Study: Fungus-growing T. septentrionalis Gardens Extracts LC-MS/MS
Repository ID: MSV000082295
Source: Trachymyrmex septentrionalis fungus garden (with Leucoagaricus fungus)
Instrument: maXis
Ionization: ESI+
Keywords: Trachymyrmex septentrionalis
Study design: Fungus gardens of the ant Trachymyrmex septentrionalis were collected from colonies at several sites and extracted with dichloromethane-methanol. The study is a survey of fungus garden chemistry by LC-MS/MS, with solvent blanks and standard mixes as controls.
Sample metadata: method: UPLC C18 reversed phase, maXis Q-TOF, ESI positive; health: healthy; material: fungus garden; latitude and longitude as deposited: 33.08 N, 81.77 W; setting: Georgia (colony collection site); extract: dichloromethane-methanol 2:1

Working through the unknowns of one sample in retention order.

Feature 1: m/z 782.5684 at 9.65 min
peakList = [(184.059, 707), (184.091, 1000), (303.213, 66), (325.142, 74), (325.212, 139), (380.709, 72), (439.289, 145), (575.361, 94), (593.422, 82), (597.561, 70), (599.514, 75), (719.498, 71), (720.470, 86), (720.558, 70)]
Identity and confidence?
Tentative composition C44H81NO8P+. Much of the strong signal is not assigned to this ion.

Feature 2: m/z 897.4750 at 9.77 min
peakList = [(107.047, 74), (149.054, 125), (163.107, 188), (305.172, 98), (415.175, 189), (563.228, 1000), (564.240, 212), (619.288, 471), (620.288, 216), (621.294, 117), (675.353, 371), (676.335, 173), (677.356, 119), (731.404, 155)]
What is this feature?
Tentative composition C53H69O12+.
Chance of each structure for C53H68O12 [M+H]+: 14% CC(C)(C)c1cc(CCC(=O)OCC(COC(=O)CCc2ccc(O)cc2)(COC(=O)CCc2ccc(O)cc2)COC(=O)CCc2cc(C(C)(C)C)c(O)c(C(C)(C)C)c2)ccc1O (in silico); 86% other

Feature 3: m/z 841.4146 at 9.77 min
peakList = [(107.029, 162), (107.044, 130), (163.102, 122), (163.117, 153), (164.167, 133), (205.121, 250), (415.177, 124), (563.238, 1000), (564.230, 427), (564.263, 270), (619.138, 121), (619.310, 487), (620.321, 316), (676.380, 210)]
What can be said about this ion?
Tentative composition C49H61O12+. A better scan would help confirm this.

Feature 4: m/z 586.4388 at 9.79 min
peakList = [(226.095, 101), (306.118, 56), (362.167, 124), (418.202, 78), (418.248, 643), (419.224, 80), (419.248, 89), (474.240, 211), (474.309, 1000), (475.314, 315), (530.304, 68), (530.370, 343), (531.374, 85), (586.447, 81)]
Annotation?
Tentative composition C36H61NO3P+. A better scan would help confirm this.

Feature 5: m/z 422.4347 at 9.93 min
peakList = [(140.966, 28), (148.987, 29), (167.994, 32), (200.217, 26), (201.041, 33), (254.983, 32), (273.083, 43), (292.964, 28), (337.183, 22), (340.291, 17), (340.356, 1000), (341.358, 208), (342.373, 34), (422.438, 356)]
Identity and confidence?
Tentative composition C28H56NO+. A better scan would help confirm this.

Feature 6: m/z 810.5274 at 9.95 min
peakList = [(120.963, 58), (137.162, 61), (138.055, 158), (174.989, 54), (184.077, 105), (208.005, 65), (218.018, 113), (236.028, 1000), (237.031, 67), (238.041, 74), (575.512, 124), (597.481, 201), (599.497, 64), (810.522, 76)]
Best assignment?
Tentative composition C42H78NNaO10P+. Likely class: Glycerophospholipids.

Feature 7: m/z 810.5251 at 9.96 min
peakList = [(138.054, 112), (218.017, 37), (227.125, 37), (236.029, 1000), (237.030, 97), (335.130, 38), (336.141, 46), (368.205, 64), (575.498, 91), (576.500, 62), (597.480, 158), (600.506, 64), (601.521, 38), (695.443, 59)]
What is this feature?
Tentative composition C42H78NNaO10P+. Likely class: Glycerophospholipids.

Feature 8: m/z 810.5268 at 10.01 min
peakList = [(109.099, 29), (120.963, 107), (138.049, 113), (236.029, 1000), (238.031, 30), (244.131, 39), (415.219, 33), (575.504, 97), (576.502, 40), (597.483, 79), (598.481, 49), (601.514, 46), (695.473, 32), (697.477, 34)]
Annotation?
C42H78NNaO10P+; most likely C42H78NO10P as [M+Na]+. No structure assigned. Likely class: Glycerophospholipids.
Chance of each structure for C42H78NO10P [M+Na]+: 46% CCCCCC=CCC=CCCCCCCCC(=O)OC(COC(=O)CCCCCCCCCCCCCCC)COP(=O)(O)OCCNC(C)C(=O)O; 54% other

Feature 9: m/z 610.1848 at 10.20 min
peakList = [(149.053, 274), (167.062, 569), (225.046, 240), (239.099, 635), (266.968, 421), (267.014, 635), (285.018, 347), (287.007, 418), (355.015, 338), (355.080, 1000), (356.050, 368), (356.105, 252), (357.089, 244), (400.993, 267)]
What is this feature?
Reads as siloxane background ion. A better scan would help confirm this.

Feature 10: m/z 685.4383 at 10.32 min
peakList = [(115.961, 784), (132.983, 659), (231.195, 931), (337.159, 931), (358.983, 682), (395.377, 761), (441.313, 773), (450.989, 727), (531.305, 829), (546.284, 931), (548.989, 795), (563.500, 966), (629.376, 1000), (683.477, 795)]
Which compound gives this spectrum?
The ion is C42H63NaO4P+. Another ion of the same compound would help confirm this.

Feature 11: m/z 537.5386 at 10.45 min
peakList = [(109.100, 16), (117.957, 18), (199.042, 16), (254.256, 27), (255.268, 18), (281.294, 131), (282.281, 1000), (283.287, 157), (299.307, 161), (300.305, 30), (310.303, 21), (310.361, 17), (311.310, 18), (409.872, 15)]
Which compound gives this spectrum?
Tentatively N-[2-(hexadecanoylamino)ethyl]hexadecanamide, CCCCCCCCCCCCCCCC(=O)NCCNC(=O)CCCCCCCCCCCCCCC or a related isomer (C34H68N2O2, [M+H]+). Likely class: Fatty Acyls.
Chance of each structure for C34H68N2O2 [M+H]+: 67% N-[2-(hexadecanoylamino)ethyl]hexadecanamide, CCCCCCCCCCCCCCCC(=O)NCCNC(=O)CCCCCCCCCCCCCCC; 33% other

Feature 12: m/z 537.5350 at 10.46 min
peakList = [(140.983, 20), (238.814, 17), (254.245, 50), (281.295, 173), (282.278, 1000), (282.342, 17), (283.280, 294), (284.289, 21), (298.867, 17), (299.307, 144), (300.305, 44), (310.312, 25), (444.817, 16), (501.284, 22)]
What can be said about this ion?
C34H69N2O2+; most likely C34H68N2O2 as [M+H]+. No structure assigned. A better scan would help confirm this.
Chance of each structure for C34H68N2O2 [M+H]+: 45% N-[2-(hexadecanoylamino)ethyl]hexadecanamide, CCCCCCCCCCCCCCCC(=O)NCCNC(=O)CCCCCCCCCCCCCCC; 55% other

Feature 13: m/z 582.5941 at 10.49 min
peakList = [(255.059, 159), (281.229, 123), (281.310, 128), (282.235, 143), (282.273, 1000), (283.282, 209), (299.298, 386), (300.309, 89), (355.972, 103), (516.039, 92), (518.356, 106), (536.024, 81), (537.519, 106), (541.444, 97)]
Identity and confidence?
Tentative composition C36H76N3O2+. A better scan would help confirm this. Much of the strong signal is not assigned to this ion.

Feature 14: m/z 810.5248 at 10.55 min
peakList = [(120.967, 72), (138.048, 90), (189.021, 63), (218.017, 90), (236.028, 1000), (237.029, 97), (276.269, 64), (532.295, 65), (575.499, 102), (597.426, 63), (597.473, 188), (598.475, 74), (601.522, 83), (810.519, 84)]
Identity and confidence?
C42H78NNaO10P+; most likely C42H78NO10P as [M+Na]+. No structure assigned. Likely class: Glycerophospholipids.

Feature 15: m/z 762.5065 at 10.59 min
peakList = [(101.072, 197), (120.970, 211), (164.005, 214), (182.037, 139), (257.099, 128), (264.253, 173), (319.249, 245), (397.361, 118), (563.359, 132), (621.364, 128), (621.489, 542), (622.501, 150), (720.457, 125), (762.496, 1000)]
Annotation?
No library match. Formula: undetermined. Losses from the precursor: C2H8NO4P to 621.489. Low-mass fragments fit 101.072 C4H9N2O+.

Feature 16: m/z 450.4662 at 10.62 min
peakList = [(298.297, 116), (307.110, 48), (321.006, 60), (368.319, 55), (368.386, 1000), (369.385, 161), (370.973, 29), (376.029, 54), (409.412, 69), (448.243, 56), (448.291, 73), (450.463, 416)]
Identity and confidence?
Tentative composition C30H60NO+. A better scan would help confirm this.

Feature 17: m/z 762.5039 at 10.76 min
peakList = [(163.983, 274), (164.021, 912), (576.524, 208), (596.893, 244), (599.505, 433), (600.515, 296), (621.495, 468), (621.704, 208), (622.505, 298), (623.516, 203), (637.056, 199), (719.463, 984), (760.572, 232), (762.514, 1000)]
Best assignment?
Tentative composition C41H74NNaO8P+.

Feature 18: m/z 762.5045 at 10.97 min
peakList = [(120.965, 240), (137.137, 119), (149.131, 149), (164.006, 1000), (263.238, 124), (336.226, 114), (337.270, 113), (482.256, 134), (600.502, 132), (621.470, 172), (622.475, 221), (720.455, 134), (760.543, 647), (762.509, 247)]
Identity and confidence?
Tentative composition C41H74NNaO8P+.

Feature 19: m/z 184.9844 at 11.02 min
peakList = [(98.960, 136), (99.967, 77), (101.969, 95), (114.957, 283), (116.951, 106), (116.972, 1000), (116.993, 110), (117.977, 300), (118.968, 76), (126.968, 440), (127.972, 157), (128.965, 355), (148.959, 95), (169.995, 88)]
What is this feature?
Reads as inorganic or metal-containing ion.

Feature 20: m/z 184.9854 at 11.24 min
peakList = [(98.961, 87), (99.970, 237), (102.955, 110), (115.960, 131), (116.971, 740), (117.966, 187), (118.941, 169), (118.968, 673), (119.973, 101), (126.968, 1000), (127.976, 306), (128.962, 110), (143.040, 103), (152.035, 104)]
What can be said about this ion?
Reads as inorganic or metal-containing ion.

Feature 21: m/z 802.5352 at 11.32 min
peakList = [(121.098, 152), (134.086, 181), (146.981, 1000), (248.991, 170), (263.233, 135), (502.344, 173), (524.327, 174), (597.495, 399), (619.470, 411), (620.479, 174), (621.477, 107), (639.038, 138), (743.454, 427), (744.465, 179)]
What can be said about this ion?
Tentative composition C46H77NO8P+.

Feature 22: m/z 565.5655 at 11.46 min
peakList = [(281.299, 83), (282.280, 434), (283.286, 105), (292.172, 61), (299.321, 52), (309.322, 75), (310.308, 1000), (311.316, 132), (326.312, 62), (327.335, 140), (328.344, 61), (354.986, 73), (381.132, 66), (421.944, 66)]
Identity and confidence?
The ion is C36H73N2O2+. A better scan would help confirm this.

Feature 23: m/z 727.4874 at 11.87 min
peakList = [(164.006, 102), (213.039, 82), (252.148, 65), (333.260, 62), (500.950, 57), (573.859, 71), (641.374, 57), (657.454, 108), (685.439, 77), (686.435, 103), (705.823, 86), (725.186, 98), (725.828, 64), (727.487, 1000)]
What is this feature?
Tentative composition C38H73NaO9P+. Another ion of the same compound would help confirm this.

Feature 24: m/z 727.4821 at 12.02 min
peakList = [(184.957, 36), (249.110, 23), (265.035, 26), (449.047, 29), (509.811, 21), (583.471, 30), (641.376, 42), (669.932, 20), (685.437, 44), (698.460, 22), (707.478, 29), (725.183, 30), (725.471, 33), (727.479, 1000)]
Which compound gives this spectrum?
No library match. Formula: undetermined. Losses from the precursor: HF to 707.478, C3H6 to 685.437.

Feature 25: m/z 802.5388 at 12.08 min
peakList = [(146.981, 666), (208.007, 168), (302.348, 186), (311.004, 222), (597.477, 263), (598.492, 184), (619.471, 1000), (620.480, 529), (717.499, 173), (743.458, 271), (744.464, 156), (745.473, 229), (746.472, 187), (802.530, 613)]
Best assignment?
A weak lead: PC 36:5, C44H78NO8P, [M+Na]+. A better scan would help confirm this.

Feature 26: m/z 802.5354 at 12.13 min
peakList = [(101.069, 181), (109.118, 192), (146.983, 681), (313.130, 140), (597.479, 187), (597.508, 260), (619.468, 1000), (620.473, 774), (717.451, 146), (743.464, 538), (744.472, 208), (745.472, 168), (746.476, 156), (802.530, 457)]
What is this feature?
A weak lead: PC 36:5, C44H78NO8P, [M+Na]+.

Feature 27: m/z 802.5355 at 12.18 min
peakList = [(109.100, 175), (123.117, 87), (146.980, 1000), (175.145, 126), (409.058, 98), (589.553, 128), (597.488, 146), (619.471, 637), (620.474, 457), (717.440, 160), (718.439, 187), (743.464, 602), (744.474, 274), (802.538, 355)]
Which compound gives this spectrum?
Tentative composition C44H78NNaO8P+. Likely class: Glycerophospholipids.

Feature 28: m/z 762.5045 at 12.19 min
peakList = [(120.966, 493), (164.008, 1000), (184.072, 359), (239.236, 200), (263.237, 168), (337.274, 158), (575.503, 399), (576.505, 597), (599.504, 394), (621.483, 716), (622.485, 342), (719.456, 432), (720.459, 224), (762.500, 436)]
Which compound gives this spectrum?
Tentative composition C41H74NNaO8P+. Likely class: Glycerophospholipids.

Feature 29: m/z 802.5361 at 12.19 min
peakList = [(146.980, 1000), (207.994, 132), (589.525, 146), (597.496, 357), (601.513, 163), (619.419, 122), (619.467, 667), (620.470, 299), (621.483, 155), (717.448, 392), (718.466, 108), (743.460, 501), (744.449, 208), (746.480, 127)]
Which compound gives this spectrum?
Tentative composition C46H77NO8P+. Likely class: Glycerophospholipids.
